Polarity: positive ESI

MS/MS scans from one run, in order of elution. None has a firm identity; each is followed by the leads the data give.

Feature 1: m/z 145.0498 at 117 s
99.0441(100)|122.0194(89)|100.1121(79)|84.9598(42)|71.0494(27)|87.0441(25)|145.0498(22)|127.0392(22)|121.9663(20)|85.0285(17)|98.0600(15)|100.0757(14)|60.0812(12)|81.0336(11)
Composition C6H9O4+; not identified further. Some main peaks are unassigned, so the spectrum may be mixed.

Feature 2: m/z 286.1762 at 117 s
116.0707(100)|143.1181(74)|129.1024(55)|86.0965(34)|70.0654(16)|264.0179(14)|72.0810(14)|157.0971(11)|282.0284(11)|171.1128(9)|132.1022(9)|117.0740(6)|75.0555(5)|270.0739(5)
[M+H]+ of C13H23N3O4; a weak lead is Gly-Ile-Pro, CCC(C)C(NC(=O)CN)C(=O)N1CCCC1C(=O)O or something close to it.
Peak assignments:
- 171.1128 C8H15N2O2+
- 157.0971 C7H13N2O2+
- 143.1181 C7H15N2O+
- 132.1022 C6H14NO2+
- 129.1024 C6H13N2O+
- 116.0707 C5H10NO2+
- 86.0965 C5H12N+
- 75.0555 C2H7N2O+
- 72.0810 C4H10N+
- 70.0654 C4H8N+
Structure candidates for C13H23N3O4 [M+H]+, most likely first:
- Gly-Ile-Pro, CCC(C)C(NC(=O)CN)C(=O)N1CCCC1C(=O)O 0.50
- Gly-Leu-Pro, CC(C)CC(NC(=O)CN)C(=O)N1CCCC1C(=O)O 0.07
- not listed 0.43

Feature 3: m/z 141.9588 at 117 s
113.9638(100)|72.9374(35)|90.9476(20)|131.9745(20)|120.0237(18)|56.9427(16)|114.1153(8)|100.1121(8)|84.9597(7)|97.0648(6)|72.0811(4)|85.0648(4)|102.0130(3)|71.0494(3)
Likely inorganic or metal-containing ion.

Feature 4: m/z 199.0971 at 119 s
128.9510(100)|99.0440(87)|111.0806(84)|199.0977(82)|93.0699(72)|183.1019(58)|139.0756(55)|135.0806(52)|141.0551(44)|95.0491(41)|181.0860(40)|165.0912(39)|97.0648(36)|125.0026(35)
Mass differences fit H2O to 181.0860, C2H4O2 to 139.0756, CH2O2 + H2O to 135.0806. By mass alone: 165.0912 C10H13O2+, 141.0551 C7H9O3+, 139.0756 C8H11O2+, 135.0806 C9H11O+, 111.0806 C7H11O+, 99.0440 C5H7O2+, 97.0648 C6H9O+, 95.0491 C6H7O+, 93.0699 C7H9+. Formula: undetermined. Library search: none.

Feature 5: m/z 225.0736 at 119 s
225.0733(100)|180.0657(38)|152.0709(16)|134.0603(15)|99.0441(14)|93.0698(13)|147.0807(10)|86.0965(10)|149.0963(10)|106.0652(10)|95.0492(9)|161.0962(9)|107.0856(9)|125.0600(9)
By mass alone: 152.0709 C8H10NO2+, 125.0600 C7H9O2+, 106.0652 C7H8N+, 99.0441 C5H7O2+, 95.0492 C6H7O+, 93.0698 C7H9+. Formula: undetermined. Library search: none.

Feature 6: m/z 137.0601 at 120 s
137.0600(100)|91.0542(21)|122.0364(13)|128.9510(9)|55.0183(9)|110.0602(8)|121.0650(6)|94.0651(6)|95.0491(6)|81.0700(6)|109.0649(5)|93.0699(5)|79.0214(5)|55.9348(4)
Composition C8H9O2+; not identified further.

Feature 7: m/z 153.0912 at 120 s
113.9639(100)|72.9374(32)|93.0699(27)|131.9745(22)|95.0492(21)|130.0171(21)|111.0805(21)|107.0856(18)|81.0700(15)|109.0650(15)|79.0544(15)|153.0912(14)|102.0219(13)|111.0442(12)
Composition C9H13O2+; not identified further.

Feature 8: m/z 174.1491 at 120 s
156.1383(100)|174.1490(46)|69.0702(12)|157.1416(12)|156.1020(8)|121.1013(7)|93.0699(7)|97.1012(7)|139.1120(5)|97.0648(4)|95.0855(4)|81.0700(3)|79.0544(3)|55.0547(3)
[M+H]+ of C9H19NO2; best candidate, uncertain: 9-aminononanoic acid, NCCCCCCCCC(=O)O.
Peak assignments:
- 174.1490 C9H20NO2+ (precursor)
- 156.1383 C9H18NO+
- 139.1120 C9H15O+
- 121.1013 C9H13+
- 97.1012 C7H13+
- 97.0648 C6H9O+
- 93.0699 C7H9+
- 69.0702 C5H9+
Structure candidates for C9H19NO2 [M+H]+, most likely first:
- 9-aminononanoic acid, NCCCCCCCCC(=O)O 0.68
- not listed 0.32

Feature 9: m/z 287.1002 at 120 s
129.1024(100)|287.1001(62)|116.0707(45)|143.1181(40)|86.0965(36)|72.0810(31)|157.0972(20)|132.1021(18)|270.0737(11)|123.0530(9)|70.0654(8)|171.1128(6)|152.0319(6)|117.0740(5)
[M+Na]+ of C13H16N2O4; best candidate, uncertain: Phenylacetylglutamine, NC(=O)CCC(NC(=O)Cc1ccccc1)C(=O)O. Likely class: Carboxylic acids and derivatives.
Peak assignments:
- 287.1001 C13H16N2NaO4+ (precursor)
- 270.0737 C13H13NNaO4+
- 157.0972 C7H13N2O2+
- 152.0319 C5H7NNaO3+
- 129.1024 C6H13N2O+
- 123.0530 C4H8N2NaO+
- 116.0707 C5H10NO2+
- 86.0965 C5H12N+
- 72.0810 C4H10N+
- 70.0654 C4H8N+
Structure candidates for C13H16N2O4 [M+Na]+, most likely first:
- Phenylacetylglutamine, NC(=O)CCC(NC(=O)Cc1ccccc1)C(=O)O 0.65
- not listed 0.35

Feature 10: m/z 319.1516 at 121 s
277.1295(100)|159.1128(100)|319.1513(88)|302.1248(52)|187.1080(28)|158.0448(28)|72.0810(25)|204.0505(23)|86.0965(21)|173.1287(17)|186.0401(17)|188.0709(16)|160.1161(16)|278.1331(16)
Tentative composition C14H19N6O3+. A better scan would help confirm this.
Peak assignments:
- 319.1513 C14H19N6O3+ (precursor)
- 302.1248 C14H16N5O3+
- 277.1295 C13H17N4O3+
- 188.0709 C11H10NO2+
- 187.1080 C8H15N2O3+
- 159.1128 C7H15N2O2+
- 86.0965 C5H12N+
- 72.0810 C4H10N+

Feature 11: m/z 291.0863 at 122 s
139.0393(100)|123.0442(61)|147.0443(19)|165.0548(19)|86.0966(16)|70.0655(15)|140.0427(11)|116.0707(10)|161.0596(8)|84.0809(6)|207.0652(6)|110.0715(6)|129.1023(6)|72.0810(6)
By mass alone: 139.0393 C7H7O3+, 129.1023 C6H13N2O+, 123.0442 C7H7O2+, 116.0707 C5H10NO2+, 110.0715 C5H8N3+, 86.0966 C5H12N+, 84.0809 C5H10N+, 72.0810 C4H10N+, 70.0655 C4H8N+. Commonly read as 86.0966 (leucine or isoleucine immonium), 70.0655 (proline immonium), though other structures fit. Formula: undetermined. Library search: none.

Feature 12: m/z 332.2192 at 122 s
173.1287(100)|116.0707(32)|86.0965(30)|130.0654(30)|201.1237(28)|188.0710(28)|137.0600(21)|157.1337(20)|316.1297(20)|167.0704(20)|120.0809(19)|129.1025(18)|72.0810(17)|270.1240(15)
By mass alone: 173.1287 C8H17N2O2+, 167.0704 C9H11O3+, 157.1337 C8H17N2O+, 137.0600 C8H9O2+, 130.0654 C9H8N+, 129.1025 C6H13N2O+, 120.0809 C8H10N+, 116.0707 C5H10NO2+, 86.0965 C5H12N+, 72.0810 C4H10N+. Commonly read as 130.0654 (indole methylene), 120.0809 (phenylalanine immonium), 86.0965 (leucine or isoleucine immonium), though other structures fit. Formula: undetermined. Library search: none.

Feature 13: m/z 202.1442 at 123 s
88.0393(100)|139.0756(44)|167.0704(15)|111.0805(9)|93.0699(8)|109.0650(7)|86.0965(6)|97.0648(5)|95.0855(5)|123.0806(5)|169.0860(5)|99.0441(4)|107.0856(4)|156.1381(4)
Tentative composition C10H20NO3+.
Peak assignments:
- 139.0756 C8H11O2+
- 123.0806 C8H11O+
- 111.0805 C7H11O+
- 109.0650 C7H9O+
- 97.0648 C6H9O+
- 95.0855 C7H11+
- 93.0699 C7H9+
- 88.0393 C3H6NO2+
- 86.0965 C5H12N+

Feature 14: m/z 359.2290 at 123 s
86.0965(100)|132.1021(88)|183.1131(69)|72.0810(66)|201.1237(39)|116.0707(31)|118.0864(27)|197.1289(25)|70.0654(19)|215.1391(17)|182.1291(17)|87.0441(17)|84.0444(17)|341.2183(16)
[M+H]+ of C16H30N4O5; a weak lead is Gln-Val-Leu, CC(C)CC(NC(=O)C(NC(=O)C(N)CCC(N)=O)C(C)C)C(=O)O or something close to it.
Peak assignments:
- 341.2183 C16H29N4O4+
- 215.1391 C10H19N2O3+
- 201.1237 C9H17N2O3+
- 197.1289 C10H17N2O2+
- 183.1131 C9H15N2O2+
- 182.1291 C9H16N3O+
- 132.1021 C6H14NO2+
- 118.0864 C5H12NO2+
- 116.0707 C5H10NO2+
- 87.0441 C4H7O2+
- 86.0965 C5H12N+
- 84.0444 C4H6NO+
- 72.0810 C4H10N+
- 70.0654 C4H8N+
Structure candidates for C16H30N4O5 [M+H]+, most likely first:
- Gln-Val-Leu, CC(C)CC(NC(=O)C(NC(=O)C(N)CCC(N)=O)C(C)C)C(=O)O 0.33
- Gln-Val-Ile, CCC(C)C(NC(=O)C(NC(=O)C(N)CCC(N)=O)C(C)C)C(=O)O 0.12
- not listed 0.55

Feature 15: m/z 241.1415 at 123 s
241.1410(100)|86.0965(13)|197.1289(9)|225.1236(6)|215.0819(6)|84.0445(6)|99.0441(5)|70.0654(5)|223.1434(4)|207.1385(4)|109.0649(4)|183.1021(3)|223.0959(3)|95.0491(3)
By mass alone: 109.0649 C7H9O+, 99.0441 C5H7O2+, 95.0491 C6H7O+, 86.0965 C5H12N+, 70.0654 C4H8N+. Commonly read as 86.0965 (leucine or isoleucine immonium), 70.0654 (proline immonium), though other structures fit. Formula: undetermined. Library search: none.

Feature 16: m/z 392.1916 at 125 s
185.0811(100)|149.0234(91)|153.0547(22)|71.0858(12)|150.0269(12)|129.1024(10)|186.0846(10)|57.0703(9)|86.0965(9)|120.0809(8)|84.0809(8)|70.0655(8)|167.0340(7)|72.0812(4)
Ion C17H30NO9+, likely [M+NH4]+ of C17H26O9; structure open.
Peak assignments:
- 185.0811 C9H13O4+
- 167.0340 C8H7O4+
- 153.0547 C8H9O3+
- 149.0234 C8H5O3+
- 71.0858 C5H11+
- 57.0703 C4H9+

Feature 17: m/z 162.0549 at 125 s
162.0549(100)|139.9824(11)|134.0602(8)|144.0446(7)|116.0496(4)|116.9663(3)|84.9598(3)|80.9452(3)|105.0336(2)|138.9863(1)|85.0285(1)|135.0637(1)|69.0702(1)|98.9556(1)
Ion C9H8NO2+, likely [M+H]+ of C9H7NO2; structure open.
Peak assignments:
- 162.0549 C9H8NO2+ (precursor)
- 144.0446 C9H6NO+
- 134.0602 C8H8NO+
- 116.0496 C8H6N+
- 105.0336 C7H5O+
- 85.0285 C4H5O2+
Structure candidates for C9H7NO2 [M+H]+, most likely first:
- 2,4-Quinolinediol, Oc1cc(O)c2ccccc2n1 0.13
- 2,3-dihydroisoquinoline-1,4-dione, O=C1CNC(=O)c2ccccc21 0.04
- quinoline-2,6-diol, Oc1ccc2nc(O)ccc2c1 0.03
- 1,2-dihydroisoquinoline-3,4-dione, O=C1NCc2ccccc2C1=O 0.03
- not listed 0.77

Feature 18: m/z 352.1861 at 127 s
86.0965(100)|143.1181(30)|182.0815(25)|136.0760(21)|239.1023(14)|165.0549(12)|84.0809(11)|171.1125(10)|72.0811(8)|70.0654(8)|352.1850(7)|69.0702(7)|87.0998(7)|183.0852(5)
[M+H]+ of C17H25N3O5; a weak lead is Gly-Ile-Tyr, CCC(C)C(NC(=O)CN)C(=O)NC(Cc1ccc(O)cc1)C(=O)O or something close to it.
Peak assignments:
- 352.1850 C17H26N3O5+ (precursor)
- 239.1023 C11H15N2O4+
- 182.0815 C9H12NO3+
- 171.1125 C8H15N2O2+
- 165.0549 C9H9O3+
- 143.1181 C7H15N2O+
- 136.0760 C8H10NO+
- 86.0965 C5H12N+
- 84.0809 C5H10N+
- 72.0811 C4H10N+
- 70.0654 C4H8N+
- 69.0702 C5H9+
Structure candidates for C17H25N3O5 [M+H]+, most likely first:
- Gly-Leu-Tyr, CC(C)CC(NC(=O)CN)C(=O)NC(Cc1ccc(O)cc1)C(=O)O 0.07
- Gly-Ile-Tyr, CCC(C)C(NC(=O)CN)C(=O)NC(Cc1ccc(O)cc1)C(=O)O 0.06
- Ile-Gly-Tyr, CCC(C)C(N)C(=O)NCC(=O)NC(Cc1ccc(O)cc1)C(=O)O 0.06
- Leu-Gly-Tyr, CC(C)CC(N)C(=O)NCC(=O)NC(Cc1ccc(O)cc1)C(=O)O 0.05
- not listed 0.76

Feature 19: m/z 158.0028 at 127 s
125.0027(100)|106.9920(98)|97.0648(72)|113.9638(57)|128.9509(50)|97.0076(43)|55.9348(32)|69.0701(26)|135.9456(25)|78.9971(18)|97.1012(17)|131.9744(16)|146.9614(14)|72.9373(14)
Reads as iron adduct ion (FeC5H10O2+).

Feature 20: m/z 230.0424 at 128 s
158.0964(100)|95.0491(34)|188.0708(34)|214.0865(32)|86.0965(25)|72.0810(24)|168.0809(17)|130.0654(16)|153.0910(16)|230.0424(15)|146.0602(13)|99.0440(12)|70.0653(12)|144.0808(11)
Composition C10H9NNaO4+; not identified further. This ion alone may not settle the call. Some main peaks are unassigned, so the spectrum may be mixed.

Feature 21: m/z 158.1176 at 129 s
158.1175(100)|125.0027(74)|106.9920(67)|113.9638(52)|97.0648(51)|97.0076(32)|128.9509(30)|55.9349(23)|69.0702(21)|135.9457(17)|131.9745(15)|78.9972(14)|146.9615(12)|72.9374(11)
Composition C8H16NO2+; not identified further. A better scan would help confirm this. Some main peaks are unassigned, so the spectrum may be mixed.

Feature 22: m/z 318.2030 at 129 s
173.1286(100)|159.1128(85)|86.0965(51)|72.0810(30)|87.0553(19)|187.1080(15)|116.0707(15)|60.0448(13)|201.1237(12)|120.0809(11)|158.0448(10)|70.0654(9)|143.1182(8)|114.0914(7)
[M+H]+ of C14H27N3O5; a weak lead is Ser-Val-Leu, CC(C)CC(NC(=O)C(NC(=O)C(N)CO)C(C)C)C(=O)O or something close to it.
Peak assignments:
- 201.1237 C9H17N2O3+
- 187.1080 C8H15N2O3+
- 173.1286 C8H17N2O2+
- 159.1128 C7H15N2O2+
- 158.0448 C6H8NO4+
- 143.1182 C7H15N2O+
- 120.0809 C8H10N+
- 116.0707 C5H10NO2+
- 114.0914 C6H12NO+
- 87.0553 C3H7N2O+
- 86.0965 C5H12N+
- 72.0810 C4H10N+
- 70.0654 C4H8N+
- 60.0448 C2H6NO+
Structure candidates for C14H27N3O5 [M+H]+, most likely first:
- Ser-Val-Ile, CCC(C)C(NC(=O)C(NC(=O)C(N)CO)C(C)C)C(=O)O 0.20
- Ser-Val-Leu, CC(C)CC(NC(=O)C(NC(=O)C(N)CO)C(C)C)C(=O)O 0.15
- Ser-Leu-Val, CC(C)CC(NC(=O)C(N)CO)C(=O)NC(C(=O)O)C(C)C 0.07
- not listed 0.58

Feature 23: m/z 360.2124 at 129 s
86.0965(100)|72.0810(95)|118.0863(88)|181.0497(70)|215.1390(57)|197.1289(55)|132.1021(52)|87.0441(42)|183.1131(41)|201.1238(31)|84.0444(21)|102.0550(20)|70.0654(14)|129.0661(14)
[M+H]+ of C16H29N3O6; a weak lead is Glu-Ile-Val, CCC(C)C(NC(=O)C(N)CCC(=O)O)C(=O)NC(C(=O)O)C(C)C or something close to it. Likely class: Polypeptides.
Peak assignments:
- 215.1390 C10H19N2O3+
- 201.1238 C9H17N2O3+
- 197.1289 C10H17N2O2+
- 183.1131 C9H15N2O2+
- 181.0497 C9H9O4+
- 132.1021 C6H14NO2+
- 129.0661 C5H9N2O2+
- 118.0863 C5H12NO2+
- 102.0550 C4H8NO2+
- 87.0441 C4H7O2+
- 86.0965 C5H12N+
- 84.0444 C4H6NO+
- 72.0810 C4H10N+
- 70.0654 C4H8N+
Structure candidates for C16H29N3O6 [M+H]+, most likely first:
- Glu-Ile-Val, CCC(C)C(NC(=O)C(N)CCC(=O)O)C(=O)NC(C(=O)O)C(C)C 0.34
- Glu-Leu-Val, CC(C)CC(NC(=O)C(N)CCC(=O)O)C(=O)NC(C(=O)O)C(C)C 0.09
- not listed 0.57

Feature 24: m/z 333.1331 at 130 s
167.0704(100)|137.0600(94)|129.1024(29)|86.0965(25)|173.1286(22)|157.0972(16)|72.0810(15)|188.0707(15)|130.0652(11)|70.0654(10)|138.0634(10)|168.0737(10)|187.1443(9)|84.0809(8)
Possibly a dimer of the ion at 167.0704. By mass alone: 173.1286 C8H17N2O2+, 157.0972 C7H13N2O2+, 137.0600 C8H9O2+, 130.0652 C9H8N+, 129.1024 C6H13N2O+, 86.0965 C5H12N+, 84.0809 C5H10N+, 72.0810 C4H10N+, 70.0654 C4H8N+. Commonly read as 86.0965 (leucine or isoleucine immonium), though other structures fit. Formula: undetermined. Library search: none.

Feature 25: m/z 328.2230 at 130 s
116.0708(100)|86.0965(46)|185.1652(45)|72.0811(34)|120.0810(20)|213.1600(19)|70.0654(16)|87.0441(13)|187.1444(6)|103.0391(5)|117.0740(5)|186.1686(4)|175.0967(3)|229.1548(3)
[M+H]+ of C16H29N3O4; a weak lead is Leu-Val-Pro, CC(C)CC(N)C(=O)NC(C(=O)N1CCCC1C(=O)O)C(C)C or something close to it. Likely class: Carboxylic acids and derivatives.
Peak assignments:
- 213.1600 C11H21N2O2+
- 187.1444 C9H19N2O2+
- 185.1652 C10H21N2O+
- 120.0810 C8H10N+
- 116.0708 C5H10NO2+
- 103.0391 C4H7O3+
- 87.0441 C4H7O2+
- 86.0965 C5H12N+
- 72.0811 C4H10N+
- 70.0654 C4H8N+
Structure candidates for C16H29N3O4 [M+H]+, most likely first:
- Ile-Val-Pro, CCC(C)C(N)C(=O)NC(C(=O)N1CCCC1C(=O)O)C(C)C 0.10
- Val-Ile-Pro, CCC(C)C(NC(=O)C(N)C(C)C)C(=O)N1CCCC1C(=O)O 0.08
- Leu-Val-Pro, CC(C)CC(N)C(=O)NC(C(=O)N1CCCC1C(=O)O)C(C)C 0.06
- Val-Leu-Pro, CC(C)CC(NC(=O)C(N)C(C)C)C(=O)N1CCCC1C(=O)O 0.04
- not listed 0.72

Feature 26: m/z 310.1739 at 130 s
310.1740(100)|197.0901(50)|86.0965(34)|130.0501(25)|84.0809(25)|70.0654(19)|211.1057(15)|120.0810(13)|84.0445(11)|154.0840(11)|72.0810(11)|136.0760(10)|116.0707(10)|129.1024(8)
Ion C13H25N3NaO4+, likely [M+Na]+ of C13H25N3O4; structure open. A better scan would help confirm this.
Peak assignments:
- 310.1740 C13H25N3NaO4+ (precursor)
- 211.1057 C8H16N2NaO3+
- 197.0901 C7H14N2NaO3+
- 154.0840 C6H13NNaO2+
- 136.0760 C8H10NO+
- 130.0501 C5H8NO3+
- 129.1024 C6H13N2O+
- 120.0810 C8H10N+
- 116.0707 C5H10NO2+
- 86.0965 C5H12N+
- 84.0809 C5H10N+
- 84.0445 C4H6NO+
- 72.0810 C4H10N+
- 70.0654 C4H8N+

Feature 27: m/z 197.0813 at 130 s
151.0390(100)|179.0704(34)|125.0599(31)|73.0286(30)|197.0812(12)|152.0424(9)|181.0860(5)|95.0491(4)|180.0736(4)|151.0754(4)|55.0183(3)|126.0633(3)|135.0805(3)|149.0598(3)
[M+H]+ of C10H12O4; best candidate, uncertain: beta-Hydroxypropiovanillone, COc1cc(C(=O)CCO)ccc1O. Likely class: Organooxygen compounds.
Peak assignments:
- 197.0812 C10H13O4+ (precursor)
- 179.0704 C10H11O3+
- 151.0390 C8H7O3+
- 125.0599 C7H9O2+
- 95.0491 C6H7O+
- 73.0286 C3H5O2+
Structure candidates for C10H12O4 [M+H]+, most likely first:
- beta-Hydroxypropiovanillone, COc1cc(C(=O)CCO)ccc1O 0.56
- 3-hydroxy-1-(3-hydroxy-4-methoxyphenyl)propan-1-one, COc1ccc(C(=O)CCO)cc1O 0.03
- not listed 0.41

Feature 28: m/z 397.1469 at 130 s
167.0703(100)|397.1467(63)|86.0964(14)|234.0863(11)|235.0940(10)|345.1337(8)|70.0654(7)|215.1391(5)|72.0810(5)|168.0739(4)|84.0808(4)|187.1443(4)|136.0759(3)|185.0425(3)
By mass alone: 86.0964 C5H12N+, 70.0654 C4H8N+. Formula: undetermined. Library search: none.

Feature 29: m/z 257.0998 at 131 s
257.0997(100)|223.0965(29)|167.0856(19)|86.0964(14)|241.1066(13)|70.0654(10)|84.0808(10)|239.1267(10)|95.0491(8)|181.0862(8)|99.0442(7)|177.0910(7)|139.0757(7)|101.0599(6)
By mass alone: 101.0599 C5H9O2+, 99.0442 C5H7O2+, 95.0491 C6H7O+, 86.0964 C5H12N+, 84.0808 C5H10N+, 70.0654 C4H8N+. Commonly read as 86.0964 (leucine or isoleucine immonium), 84.0808 (lysine or pipecolate immonium), 70.0654 (proline immonium), though other structures fit. Formula: undetermined. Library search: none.
